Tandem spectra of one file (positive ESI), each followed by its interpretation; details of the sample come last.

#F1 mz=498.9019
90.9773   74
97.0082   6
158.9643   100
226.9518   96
Probably not a sample metabolite as such: salt cluster ion, C7H3O10F6Na6+. tR 16.4 min. Collision energy 27.5.

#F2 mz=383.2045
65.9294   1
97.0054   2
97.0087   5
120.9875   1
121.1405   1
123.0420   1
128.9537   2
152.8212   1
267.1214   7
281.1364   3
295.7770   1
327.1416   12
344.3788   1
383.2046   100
[M+Na]+ of C18H32O7; best candidate, uncertain: Tributyl citrate, CCCCOC(=O)CC(O)(CC(=O)OCCCC)C(=O)OCCCC. Likely class: Carboxylic acids and derivatives. tR 16.2 min. Collision energy 27.5.
Candidates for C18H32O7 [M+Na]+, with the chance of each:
  0.62 Tributyl citrate, CCCCOC(=O)CC(O)(CC(=O)OCCCC)C(=O)OCCCC
  0.07 tris(2-methylpropyl) 2-hydroxypropane-1,2,3-tricarboxylate, CC(C)COC(=O)CC(O)(CC(=O)OCC(C)C)C(=O)OCC(C)C
  0.31 other

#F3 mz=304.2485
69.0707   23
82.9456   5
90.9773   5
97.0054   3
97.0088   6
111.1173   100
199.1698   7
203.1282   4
[M+NH4]+ of C16H30O4, probably 2,2,4-Trimethyl-1,3-pentadienol diisobutyrate, CC(C)C(=O)OCC(C)(C)C(OC(=O)C(C)C)C(C)C. Likely class: Carboxylic acids and derivatives. tR 16.3 min. Collision energy 27.5.
Candidates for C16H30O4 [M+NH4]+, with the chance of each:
  0.88 2,2,4-Trimethyl-1,3-pentadienol diisobutyrate, CC(C)C(=O)OCC(C)(C)C(OC(=O)C(C)C)C(C)C
  0.04 (3-butanoyloxy-2,2,4-trimethylpentyl) butanoate, CCCC(=O)OCC(C)(C)C(OC(=O)CCC)C(C)C
  0.08 other

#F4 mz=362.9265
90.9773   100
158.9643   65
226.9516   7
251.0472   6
Probably not a sample metabolite as such: salt cluster ion, C5H5O10Na6+. tR 16.3 min. Collision energy 27.5.

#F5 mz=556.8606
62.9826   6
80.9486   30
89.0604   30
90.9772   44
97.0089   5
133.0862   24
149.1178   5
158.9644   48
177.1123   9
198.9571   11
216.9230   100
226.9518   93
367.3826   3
Reads as inorganic or metal-containing ion. tR 16.3 min. Collision energy 27.5.

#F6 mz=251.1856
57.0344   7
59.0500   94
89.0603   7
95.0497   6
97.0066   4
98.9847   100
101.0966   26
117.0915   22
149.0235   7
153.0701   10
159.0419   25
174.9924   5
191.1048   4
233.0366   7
Likely formula C12H26O5 ([M+H]+, ion C12H27O5+). Likely class: Organooxygen compounds. The spectrum may be mixed. tR 16.3 min. Collision energy 27.5.
Candidates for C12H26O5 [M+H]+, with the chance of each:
  0.31 Tetrapropylene glycol, CC(O)COC(C)COC(C)COC(C)CO
  0.06 1-[2-[2-(2-hydroxypropoxy)propoxy]propoxy]propan-2-ol, CC(O)COCC(C)OCC(C)OCC(C)O
  0.05 3-[3-[3-(3-hydroxypropoxy)propoxy]propoxy]propan-1-ol, OCCCOCCCOCCCOCCCO
  0.03 CC(O)COC(C)COCC(C)OCC(C)O
  0.55 other

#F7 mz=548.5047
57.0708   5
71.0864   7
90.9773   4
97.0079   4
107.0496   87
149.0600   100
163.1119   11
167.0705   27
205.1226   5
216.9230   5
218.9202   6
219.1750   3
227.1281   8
Likely Irganox 1076, CCCCCCCCCCCCCCCCCCOC(=O)CCc1cc(C(C)(C)C)c(O)c(C(C)(C)C)c1 or a close isomer (C35H62O3, [M+NH4]+). Likely class: Fatty Acyls. tR 16.4 min. Collision energy 27.5.
Candidates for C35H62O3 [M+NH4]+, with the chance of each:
  0.83 Irganox 1076, CCCCCCCCCCCCCCCCCCOC(=O)CCc1cc(C(C)(C)C)c(O)c(C(C)(C)C)c1
  0.17 other

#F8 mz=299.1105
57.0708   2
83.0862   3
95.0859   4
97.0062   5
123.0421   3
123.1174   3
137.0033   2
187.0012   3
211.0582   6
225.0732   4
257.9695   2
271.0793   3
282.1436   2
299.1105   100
[M+Na]+ of C12H20O7; a weak lead is Triethyl citrate, CCOC(=O)CC(O)(CC(=O)OCC)C(=O)OCC or something close to it. Likely class: Carboxylic acids and derivatives. tR 16.3 min. Collision energy 27.5.
Candidates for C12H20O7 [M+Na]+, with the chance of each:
  0.39 Triethyl citrate, CCOC(=O)CC(O)(CC(=O)OCC)C(=O)OCC
  0.61 other

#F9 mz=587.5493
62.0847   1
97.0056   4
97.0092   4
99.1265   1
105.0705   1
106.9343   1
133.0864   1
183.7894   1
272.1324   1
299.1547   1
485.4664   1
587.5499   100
The ion is C36H72N2NaO2+. This ion alone may not settle the call. tR 16.3 min. Collision energy 27.5.

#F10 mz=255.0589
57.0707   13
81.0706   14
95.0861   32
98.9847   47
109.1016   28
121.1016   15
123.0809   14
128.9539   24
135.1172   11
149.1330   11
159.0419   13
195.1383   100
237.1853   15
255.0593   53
No annotation. The spectrum may be mixed. tR 16.3 min. Collision energy 27.5.

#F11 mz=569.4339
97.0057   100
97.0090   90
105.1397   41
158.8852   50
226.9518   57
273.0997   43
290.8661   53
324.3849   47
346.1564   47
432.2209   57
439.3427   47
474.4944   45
The ion is C35H62KO3+. This ion alone may not settle the call. Much of the strong signal is not assigned to this ion. tR 16.4 min. Collision energy 27.5.

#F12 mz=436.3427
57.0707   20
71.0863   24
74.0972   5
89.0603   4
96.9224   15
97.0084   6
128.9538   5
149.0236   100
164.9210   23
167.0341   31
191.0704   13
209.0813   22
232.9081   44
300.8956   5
[M+NH4]+ of C26H42O4; a weak lead is Diisononyl phthalate, CC(C)CCCCCCOC(=O)c1ccccc1C(=O)OCCCCCCC(C)C or something close to it. Likely class: Benzene and substituted derivatives. tR 16.2 min. Collision energy 27.5.
Candidates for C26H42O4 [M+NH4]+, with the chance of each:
  0.27 Diisononyl phthalate, CC(C)CCCCCCOC(=O)c1ccccc1C(=O)OCCCCCCC(C)C
  0.03 3-O-pentadecyl 1-O-propyl benzene-1,3-dicarboxylate, CCCCCCCCCCCCCCCOC(=O)c1cccc(C(=O)OCCC)c1
  0.03 Dinonyl phthalate, CCCCCCCCCOC(=O)c1ccccc1C(=O)OCCCCCCCCC
  0.03 Octyl decyl phthalate, CCCCCCCCCCOC(=O)c1ccccc1C(=O)OCCCCCCCC
  0.64 other

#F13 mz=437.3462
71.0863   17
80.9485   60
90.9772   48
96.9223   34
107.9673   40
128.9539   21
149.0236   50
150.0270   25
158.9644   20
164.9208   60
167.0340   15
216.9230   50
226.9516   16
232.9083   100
The ion is C26H46NO4+. The selected precursor is its M+1 isotope peak. tR 16.3 min. Collision energy 27.5.

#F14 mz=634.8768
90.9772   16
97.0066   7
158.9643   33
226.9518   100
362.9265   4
Reads as inorganic or metal-containing ion. tR 16.4 min. Collision energy 27.5.

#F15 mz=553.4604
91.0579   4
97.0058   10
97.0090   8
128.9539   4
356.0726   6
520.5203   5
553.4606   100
The ion is C35H62NaO3+. This ion alone may not settle the call. tR 16.2 min. Collision energy 27.5.

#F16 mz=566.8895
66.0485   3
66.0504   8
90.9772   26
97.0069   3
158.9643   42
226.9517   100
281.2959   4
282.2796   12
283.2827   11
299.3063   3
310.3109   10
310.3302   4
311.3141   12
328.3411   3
Probably not a sample metabolite as such: salt cluster ion, C8O8F12Na5+. tR 16.4 min. Collision energy 27.5.

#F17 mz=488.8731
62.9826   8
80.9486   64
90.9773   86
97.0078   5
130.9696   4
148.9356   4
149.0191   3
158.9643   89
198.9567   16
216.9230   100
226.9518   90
Reads as inorganic or metal-containing ion. tR 16.3 min. Collision energy 27.5.

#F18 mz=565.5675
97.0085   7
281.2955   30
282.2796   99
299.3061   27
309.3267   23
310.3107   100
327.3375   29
Likely N-[2-(hexadecanoylamino)ethyl]octadecanamide, CCCCCCCCCCCCCCCCCC(=O)NCCNC(=O)CCCCCCCCCCCCCCC or a close isomer (C36H72N2O2, [M+H]+). Likely class: Fatty Acyls. tR 16.2 min. Collision energy 27.5.
Candidates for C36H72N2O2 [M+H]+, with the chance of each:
  0.73 N-[2-(hexadecanoylamino)ethyl]octadecanamide, CCCCCCCCCCCCCCCCCC(=O)NCCNC(=O)CCCCCCCCCCCCCCC
  0.27 other

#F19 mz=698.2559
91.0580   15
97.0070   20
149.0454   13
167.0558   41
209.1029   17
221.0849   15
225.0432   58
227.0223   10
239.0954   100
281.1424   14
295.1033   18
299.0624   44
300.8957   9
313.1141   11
Reads as siloxane background ion. tR 16.3 min. Collision energy 27.5.

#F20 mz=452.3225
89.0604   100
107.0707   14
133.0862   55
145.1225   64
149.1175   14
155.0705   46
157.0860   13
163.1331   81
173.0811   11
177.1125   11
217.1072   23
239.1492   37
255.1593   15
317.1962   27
[M+NH4]+ of C22H42O8, probably Bis[2-(2-butoxyethoxy)ethyl] hexandioate, CCCCOCCOCCOC(=O)CCCCC(=O)OCCOCCOCCCC. tR 16.3 min. Collision energy 27.5.
Candidates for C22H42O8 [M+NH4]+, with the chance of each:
  0.72 Bis[2-(2-butoxyethoxy)ethyl] hexandioate, CCCCOCCOCCOC(=O)CCCCC(=O)OCCOCCOCCCC
  0.28 other

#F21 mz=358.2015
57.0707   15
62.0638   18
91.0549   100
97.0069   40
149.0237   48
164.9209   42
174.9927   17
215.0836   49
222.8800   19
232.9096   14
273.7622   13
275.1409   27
Best ion formula, uncertain: C21H28NO4+. A better scan would help confirm this. Much of the strong signal is not assigned to this ion. tR 16.4 min. Collision energy 27.5.

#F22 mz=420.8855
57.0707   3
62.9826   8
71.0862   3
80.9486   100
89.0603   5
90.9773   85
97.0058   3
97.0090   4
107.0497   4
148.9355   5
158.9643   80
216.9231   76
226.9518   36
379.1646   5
Reads as inorganic or metal-containing ion. tR 16.3 min. Collision energy 27.5.

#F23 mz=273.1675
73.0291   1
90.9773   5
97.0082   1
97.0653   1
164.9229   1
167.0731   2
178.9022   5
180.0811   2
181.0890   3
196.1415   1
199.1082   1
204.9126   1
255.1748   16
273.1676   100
The ion is C12H26NaO5+. This ion alone may not settle the call. tR 16.3 min. Collision energy 27.5.

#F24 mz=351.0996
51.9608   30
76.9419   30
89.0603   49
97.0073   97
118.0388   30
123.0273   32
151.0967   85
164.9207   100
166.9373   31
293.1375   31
The ion is C19H20KO4+. This ion alone may not settle the call. tR 16.3 min. Collision energy 27.5.

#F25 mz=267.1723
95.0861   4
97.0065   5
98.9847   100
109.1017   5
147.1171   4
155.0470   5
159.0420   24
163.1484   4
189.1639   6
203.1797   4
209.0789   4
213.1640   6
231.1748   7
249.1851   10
Likely Tributyl phosphate, CCCCOP(=O)(OCCCC)OCCCC or a close isomer (C12H27O4P, [M+H]+). Likely class: Organic phosphoric acids and derivatives. The spectrum may be mixed. tR 16.3 min. Collision energy 27.5.
Candidates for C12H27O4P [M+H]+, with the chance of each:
  0.38 Tributyl phosphate, CCCCOP(=O)(OCCCC)OCCCC
  0.04 Triisobutyl phosphate, CC(C)COP(=O)(OCC(C)C)OCC(C)C
  0.58 other

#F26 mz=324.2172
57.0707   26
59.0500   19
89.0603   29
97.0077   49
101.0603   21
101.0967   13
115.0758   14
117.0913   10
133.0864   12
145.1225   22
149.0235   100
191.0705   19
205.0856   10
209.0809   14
Likely formula C18H26O4 ([M+NH4]+, ion C18H30NO4+). Likely class: Benzene and substituted derivatives. tR 16.4 min. Collision energy 27.5.
Candidates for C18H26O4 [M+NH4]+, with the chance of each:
  0.16 2-O-heptyl 1-O-propyl benzene-1,2-dicarboxylate, CCCCCCCOC(=O)c1ccccc1C(=O)OCCC
  0.06 CCCOC(=O)c1ccccc1C(=O)OC(C(C)C)C(C)C
  0.05 4-O-heptyl 1-O-propyl benzene-1,4-dicarboxylate, CCCCCCCOC(=O)c1ccc(C(=O)OCCC)cc1
  0.03 3-O-heptyl 1-O-propyl benzene-1,3-dicarboxylate, CCCCCCCOC(=O)c1cccc(C(=O)OCCC)c1
  0.70 other

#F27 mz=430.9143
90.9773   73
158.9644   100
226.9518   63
Probably not a sample metabolite as such: salt cluster ion, C6H6O12Na7+. tR 16.3 min. Collision energy 27.5.

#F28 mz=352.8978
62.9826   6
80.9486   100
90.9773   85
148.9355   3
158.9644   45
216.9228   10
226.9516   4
Reads as inorganic or metal-containing ion. tR 16.2 min. Collision energy 27.5.

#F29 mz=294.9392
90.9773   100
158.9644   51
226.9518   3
Reads as inorganic or metal-containing ion. tR 16.3 min. Collision energy 27.5.

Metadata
Organism or sample type: Homo sapiens
Acquired on: Thermo Q Exactive Orbitrap
Study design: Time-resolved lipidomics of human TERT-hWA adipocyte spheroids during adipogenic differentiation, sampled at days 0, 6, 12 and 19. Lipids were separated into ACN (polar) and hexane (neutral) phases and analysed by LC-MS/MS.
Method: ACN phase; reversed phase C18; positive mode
Strain: TERT-hWA
Treatment: adipogenic differentiation cocktail
Extract: ACN phase
Time: day 6
Material: Adipocyte spheroids
Study: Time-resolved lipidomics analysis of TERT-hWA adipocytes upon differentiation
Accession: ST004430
